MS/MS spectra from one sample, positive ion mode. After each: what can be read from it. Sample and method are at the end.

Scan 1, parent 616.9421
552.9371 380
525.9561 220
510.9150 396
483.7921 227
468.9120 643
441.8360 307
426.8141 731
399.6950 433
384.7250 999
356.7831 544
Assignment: Likely inorganic or metal-containing ion. Observed at 51.6 min.

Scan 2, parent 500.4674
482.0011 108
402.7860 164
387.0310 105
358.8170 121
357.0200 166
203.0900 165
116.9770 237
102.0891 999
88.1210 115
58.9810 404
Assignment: Best ion formula, uncertain: C30H62NO4+. Much of the strong signal is not assigned to this ion. Observed at 51.6 min.

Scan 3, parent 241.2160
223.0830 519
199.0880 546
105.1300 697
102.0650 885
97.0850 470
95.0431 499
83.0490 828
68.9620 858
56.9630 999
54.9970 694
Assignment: Best ion formula, uncertain: C15H29O2+. Much of the strong signal is not assigned to this ion. Observed at 51.6 min.

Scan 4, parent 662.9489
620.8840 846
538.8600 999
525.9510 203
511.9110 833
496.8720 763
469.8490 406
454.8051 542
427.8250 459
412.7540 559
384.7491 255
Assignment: Likely inorganic or metal-containing ion. Observed at 51.6 min.

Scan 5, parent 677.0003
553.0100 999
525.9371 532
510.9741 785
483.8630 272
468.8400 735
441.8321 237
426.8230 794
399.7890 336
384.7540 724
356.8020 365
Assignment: Likely inorganic or metal-containing ion. Observed at 51.6 min.

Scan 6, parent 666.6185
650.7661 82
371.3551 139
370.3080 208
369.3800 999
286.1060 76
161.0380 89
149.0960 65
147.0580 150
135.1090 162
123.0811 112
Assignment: Best ion formula, uncertain: C45H80NO2+. A better scan would help confirm this. Much of the strong signal is not assigned to this ion. Observed at 51.6 min.

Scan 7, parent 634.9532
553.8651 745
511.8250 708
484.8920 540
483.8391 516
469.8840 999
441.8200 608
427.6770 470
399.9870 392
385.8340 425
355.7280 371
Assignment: Likely inorganic or metal-containing ion. Observed at 51.6 min.

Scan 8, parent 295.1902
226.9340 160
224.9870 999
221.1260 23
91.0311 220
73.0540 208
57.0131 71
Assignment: Likely siloxane background ion. A better scan would help confirm this. Observed at 51.7 min.

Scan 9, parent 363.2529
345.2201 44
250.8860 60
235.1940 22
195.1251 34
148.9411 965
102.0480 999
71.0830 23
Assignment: Best ion formula, uncertain: C22H35O4+. A better scan would help confirm this. Much of the strong signal is not assigned to this ion. Observed at 51.6 min.

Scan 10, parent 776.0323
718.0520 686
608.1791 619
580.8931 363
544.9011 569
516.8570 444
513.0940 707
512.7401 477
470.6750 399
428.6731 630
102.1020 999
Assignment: No confident formula. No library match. Observed at 51.6 min.

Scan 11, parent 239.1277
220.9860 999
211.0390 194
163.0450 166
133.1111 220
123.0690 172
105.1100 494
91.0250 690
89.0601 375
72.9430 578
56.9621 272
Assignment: Best ion formula, uncertain: C13H19O4+. Much of the strong signal is not assigned to this ion. Observed at 51.6 min.

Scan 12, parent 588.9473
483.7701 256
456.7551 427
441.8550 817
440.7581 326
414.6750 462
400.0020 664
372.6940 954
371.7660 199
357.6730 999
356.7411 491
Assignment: Likely inorganic or metal-containing ion. Observed at 51.6 min.

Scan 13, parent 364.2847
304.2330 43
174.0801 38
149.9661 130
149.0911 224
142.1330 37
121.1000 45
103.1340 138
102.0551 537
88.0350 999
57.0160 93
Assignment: Best ion formula, uncertain: C22H38NO3+. Much of the strong signal is not assigned to this ion. Observed at 51.7 min.

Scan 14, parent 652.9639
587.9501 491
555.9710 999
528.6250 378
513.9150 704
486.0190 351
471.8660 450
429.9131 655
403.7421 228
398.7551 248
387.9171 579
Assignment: Likely inorganic or metal-containing ion. Observed at 51.6 min.

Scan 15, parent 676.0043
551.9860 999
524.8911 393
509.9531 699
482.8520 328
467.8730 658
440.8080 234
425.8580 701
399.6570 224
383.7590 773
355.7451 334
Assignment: Likely inorganic or metal-containing ion. Observed at 51.6 min.

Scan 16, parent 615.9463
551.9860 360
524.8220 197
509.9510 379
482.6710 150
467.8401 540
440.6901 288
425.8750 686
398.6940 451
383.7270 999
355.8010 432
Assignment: Likely inorganic or metal-containing ion. Observed at 51.6 min.

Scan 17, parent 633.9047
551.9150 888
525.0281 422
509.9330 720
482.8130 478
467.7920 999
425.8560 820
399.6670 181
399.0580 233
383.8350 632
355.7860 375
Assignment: Likely inorganic or metal-containing ion. Observed at 51.6 min.

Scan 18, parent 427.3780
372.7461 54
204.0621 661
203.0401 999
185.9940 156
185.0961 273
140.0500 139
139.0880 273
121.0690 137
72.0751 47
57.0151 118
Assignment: Ion formula C26H51O4+; adduct and structure open. A better scan would help confirm this. Much of the strong signal is not assigned to this ion. Observed at 51.6 min.

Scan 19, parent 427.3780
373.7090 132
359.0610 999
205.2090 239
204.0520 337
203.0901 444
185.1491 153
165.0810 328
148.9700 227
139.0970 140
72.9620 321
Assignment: Ion formula C26H51O4+; adduct and structure open. A better scan would help confirm this. Much of the strong signal is not assigned to this ion. Observed at 51.6 min.

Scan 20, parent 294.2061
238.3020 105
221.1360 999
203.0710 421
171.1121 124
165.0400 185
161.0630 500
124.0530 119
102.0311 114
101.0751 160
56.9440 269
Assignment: Best ion formula, uncertain: C17H28NO3+. A better scan would help confirm this. Much of the strong signal is not assigned to this ion. Observed at 51.6 min.

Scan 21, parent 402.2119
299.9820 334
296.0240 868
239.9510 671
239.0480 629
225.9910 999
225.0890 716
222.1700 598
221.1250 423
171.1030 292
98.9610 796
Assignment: Likely siloxane background ion. A better scan would help confirm this. Observed at 51.6 min.

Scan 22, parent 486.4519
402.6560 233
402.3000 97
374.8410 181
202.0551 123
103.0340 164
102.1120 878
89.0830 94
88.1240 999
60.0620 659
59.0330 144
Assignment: Best ion formula, uncertain: C29H60NO4+. Much of the strong signal is not assigned to this ion. Observed at 51.6 min.

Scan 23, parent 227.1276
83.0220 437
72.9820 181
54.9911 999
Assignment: Ion formula C12H19O4+; adduct and structure open. A better scan would help confirm this. Much of the strong signal is not assigned to this ion. Observed at 51.6 min.

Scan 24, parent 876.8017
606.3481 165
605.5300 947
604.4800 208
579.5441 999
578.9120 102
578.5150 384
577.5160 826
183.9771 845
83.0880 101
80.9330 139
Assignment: Best ion formula, uncertain: C55H106NO6+. Much of the strong signal is not assigned to this ion. Observed at 51.6 min.

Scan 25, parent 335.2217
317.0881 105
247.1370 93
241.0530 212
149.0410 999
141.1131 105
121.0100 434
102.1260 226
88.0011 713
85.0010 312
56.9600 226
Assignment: No confident formula. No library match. Observed at 51.6 min.

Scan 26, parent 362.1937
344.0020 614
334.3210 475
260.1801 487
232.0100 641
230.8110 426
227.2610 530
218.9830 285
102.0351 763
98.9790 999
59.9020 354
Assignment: No confident formula. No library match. Observed at 51.6 min.

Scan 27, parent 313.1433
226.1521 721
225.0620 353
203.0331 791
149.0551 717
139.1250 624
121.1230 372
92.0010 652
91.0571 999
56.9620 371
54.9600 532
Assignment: Best ion formula, uncertain: C19H21O4+. Much of the strong signal is not assigned to this ion. Observed at 51.6 min.

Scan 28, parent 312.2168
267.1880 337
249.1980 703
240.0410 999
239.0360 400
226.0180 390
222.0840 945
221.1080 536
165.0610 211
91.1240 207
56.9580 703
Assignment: Best ion formula, uncertain: C17H30NO4+. Much of the strong signal is not assigned to this ion. Observed at 51.6 min.

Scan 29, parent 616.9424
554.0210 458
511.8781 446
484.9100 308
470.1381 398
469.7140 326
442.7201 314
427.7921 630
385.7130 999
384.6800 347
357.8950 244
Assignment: Likely inorganic or metal-containing ion. Observed at 51.7 min.

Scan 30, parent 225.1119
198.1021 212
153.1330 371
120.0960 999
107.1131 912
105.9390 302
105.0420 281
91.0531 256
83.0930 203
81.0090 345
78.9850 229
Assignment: Ion formula C12H17O4+; adduct and structure open. A better scan would help confirm this. Much of the strong signal is not assigned to this ion. Observed at 51.6 min.

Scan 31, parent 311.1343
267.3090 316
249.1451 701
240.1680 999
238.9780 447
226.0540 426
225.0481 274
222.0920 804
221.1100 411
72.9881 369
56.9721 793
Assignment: Likely siloxane background ion. A better scan would help confirm this. Observed at 51.6 min.

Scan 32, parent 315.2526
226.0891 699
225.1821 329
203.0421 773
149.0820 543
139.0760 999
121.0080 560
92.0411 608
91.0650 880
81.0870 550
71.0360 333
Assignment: No confident formula. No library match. Observed at 51.5 min.

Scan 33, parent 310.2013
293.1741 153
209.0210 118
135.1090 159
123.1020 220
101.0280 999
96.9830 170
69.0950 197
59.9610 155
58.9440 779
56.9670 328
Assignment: Best ion formula, uncertain: C17H28NO4+. Much of the strong signal is not assigned to this ion. Observed at 51.7 min.

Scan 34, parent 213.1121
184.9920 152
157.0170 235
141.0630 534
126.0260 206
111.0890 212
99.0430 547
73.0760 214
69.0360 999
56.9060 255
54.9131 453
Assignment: Best ion formula, uncertain: C11H17O4+. Much of the strong signal is not assigned to this ion. Observed at 51.7 min.

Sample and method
Organism or sample type: Homo sapiens
Acquired on: Orbitrap Eclipse
Preparation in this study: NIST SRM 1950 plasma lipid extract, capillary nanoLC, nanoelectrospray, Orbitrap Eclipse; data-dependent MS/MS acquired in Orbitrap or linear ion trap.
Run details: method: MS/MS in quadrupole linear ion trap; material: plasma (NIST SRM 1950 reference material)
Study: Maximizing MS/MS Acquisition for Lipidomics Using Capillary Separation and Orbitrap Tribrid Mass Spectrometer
